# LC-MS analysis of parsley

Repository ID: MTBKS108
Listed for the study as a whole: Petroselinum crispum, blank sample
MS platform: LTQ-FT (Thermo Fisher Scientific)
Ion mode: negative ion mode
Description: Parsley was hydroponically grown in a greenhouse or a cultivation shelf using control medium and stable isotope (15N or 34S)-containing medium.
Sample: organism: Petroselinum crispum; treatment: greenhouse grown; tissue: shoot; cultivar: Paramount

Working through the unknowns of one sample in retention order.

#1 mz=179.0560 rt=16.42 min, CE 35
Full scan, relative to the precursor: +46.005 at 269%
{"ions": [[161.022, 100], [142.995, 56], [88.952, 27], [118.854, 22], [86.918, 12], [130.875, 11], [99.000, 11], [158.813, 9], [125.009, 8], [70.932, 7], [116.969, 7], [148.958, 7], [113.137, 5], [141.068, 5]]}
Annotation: Best ion formula, uncertain: C6H11O6-. Much of the strong signal is not assigned to this ion.

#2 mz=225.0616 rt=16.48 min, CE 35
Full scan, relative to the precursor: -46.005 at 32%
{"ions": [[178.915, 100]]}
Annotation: Best ion formula, uncertain: C7H13O8-. This scan alone may not settle the call. Much of the strong signal is not assigned to this ion.

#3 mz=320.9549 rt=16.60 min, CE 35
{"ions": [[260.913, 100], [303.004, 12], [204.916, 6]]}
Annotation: Likely inorganic or metal-containing ion.

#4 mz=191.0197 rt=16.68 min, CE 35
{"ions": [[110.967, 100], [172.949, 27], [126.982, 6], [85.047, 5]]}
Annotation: Likely inorganic or metal-containing ion. The spectrum may be mixed.

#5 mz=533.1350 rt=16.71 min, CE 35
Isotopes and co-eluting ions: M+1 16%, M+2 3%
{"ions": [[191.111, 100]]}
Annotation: Tentative formulas, best first: C22H29O13S- (score 0.31, explains 76%).

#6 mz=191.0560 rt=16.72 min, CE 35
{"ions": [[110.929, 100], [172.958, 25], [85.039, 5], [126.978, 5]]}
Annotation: Best ion formula, uncertain: C7H11O6-. Much of the strong signal is not assigned to this ion. The spectrum may be mixed.

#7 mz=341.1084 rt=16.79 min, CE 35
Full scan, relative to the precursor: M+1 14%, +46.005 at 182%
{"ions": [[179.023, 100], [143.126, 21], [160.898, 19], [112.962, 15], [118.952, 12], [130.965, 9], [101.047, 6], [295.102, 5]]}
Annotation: Best ion formula, uncertain: C12H21O11-. This scan alone may not settle the call. Much of the strong signal is not assigned to this ion.

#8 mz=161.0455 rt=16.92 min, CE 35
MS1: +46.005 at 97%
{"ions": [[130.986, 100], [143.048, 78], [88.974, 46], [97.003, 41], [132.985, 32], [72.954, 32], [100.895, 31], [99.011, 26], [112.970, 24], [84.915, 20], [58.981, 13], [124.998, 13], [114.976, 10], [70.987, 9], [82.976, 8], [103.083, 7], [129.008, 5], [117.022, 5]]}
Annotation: Best ion formula, uncertain: C6H9O5-. Much of the strong signal is not assigned to this ion.

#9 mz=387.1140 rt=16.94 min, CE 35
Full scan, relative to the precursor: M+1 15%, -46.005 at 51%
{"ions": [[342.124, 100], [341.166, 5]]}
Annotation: Best ion formula, uncertain: C13H23O13-. This ion alone may not settle the call. Much of the strong signal is not assigned to this ion.

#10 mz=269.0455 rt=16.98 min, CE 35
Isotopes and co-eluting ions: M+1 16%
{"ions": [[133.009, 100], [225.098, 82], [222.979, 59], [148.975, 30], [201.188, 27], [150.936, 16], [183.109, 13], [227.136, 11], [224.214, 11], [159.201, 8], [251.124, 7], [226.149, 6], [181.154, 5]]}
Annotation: Best ion formula, uncertain: C15H9O5-. This scan alone may not settle the call. Much of the strong signal is not assigned to this ion.

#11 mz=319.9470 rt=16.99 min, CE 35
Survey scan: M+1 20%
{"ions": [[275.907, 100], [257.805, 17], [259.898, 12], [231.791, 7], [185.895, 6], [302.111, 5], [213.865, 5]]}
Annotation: Likely inorganic or metal-containing ion.

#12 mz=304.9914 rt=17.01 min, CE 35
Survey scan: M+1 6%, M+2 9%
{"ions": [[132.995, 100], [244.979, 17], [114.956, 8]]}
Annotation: Likely inorganic or metal-containing ion. This scan alone may not settle the call.

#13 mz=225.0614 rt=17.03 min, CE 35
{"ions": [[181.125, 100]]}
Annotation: Best ion formula, uncertain: C7H13O8-. This scan alone may not settle the call. Much of the strong signal is not assigned to this ion. The spectrum may be mixed.

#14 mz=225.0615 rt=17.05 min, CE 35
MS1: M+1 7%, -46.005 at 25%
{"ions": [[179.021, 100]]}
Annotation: Best ion formula, uncertain: C7H13O8-. This scan alone may not settle the call.

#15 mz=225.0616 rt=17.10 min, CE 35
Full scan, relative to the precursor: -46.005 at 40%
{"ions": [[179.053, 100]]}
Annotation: Best ion formula, uncertain: C7H13O8-.

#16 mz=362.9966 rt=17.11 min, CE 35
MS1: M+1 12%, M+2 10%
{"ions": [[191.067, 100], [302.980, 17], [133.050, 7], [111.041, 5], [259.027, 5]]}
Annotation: Likely inorganic or metal-containing ion. This scan alone may not settle the call.

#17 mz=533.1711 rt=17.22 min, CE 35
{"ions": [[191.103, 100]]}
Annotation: Tentative formulas, best first: C30H27F2N2O3S- (score 0.51, explains 63%); C33H26FN2O2S- (score 0.36, explains 63%). If right, neutral C30H28F2N2O3S, [M-H]-. The spectrum may be mixed.

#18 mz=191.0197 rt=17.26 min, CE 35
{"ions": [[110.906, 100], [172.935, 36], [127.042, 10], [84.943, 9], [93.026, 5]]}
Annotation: Best ion formula, uncertain: C6H7O7-. This scan alone may not settle the call. Much of the strong signal is not assigned to this ion. The spectrum may be mixed.

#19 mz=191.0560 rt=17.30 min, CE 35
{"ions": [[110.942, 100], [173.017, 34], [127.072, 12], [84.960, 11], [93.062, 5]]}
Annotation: Composition C7H11O6-; not identified further. Much of the strong signal is not assigned to this ion. The spectrum may be mixed.

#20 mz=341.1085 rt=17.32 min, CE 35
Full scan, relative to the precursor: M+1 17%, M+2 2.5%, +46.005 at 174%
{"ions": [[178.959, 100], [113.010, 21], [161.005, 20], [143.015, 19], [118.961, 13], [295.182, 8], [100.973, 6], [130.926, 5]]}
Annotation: Best ion formula, uncertain: C12H21O11-. This scan alone may not settle the call. Much of the strong signal is not assigned to this ion.

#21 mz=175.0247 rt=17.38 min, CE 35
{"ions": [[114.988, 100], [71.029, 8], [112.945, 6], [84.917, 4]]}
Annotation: Best ion formula, uncertain: C6H7O6-. This scan alone may not settle the call. Much of the strong signal is not assigned to this ion.

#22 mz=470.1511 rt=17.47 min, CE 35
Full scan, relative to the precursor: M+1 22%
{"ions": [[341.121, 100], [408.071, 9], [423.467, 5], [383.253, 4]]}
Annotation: Tentative formulas, best first: C30H20N3O3- (score 0.49, explains 38%).

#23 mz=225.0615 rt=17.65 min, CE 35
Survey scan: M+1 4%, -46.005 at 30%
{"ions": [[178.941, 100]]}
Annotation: Composition C7H13O8-; not identified further. This scan alone may not settle the call. Much of the strong signal is not assigned to this ion.

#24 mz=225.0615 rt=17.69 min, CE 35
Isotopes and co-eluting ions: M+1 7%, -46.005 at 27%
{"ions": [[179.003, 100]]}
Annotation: Composition C7H13O8-; not identified further. This ion alone may not settle the call. Much of the strong signal is not assigned to this ion.

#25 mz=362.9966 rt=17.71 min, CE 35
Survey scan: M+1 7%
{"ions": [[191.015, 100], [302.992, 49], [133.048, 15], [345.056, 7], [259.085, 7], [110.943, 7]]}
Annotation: Likely inorganic or metal-containing ion. This scan alone may not settle the call.
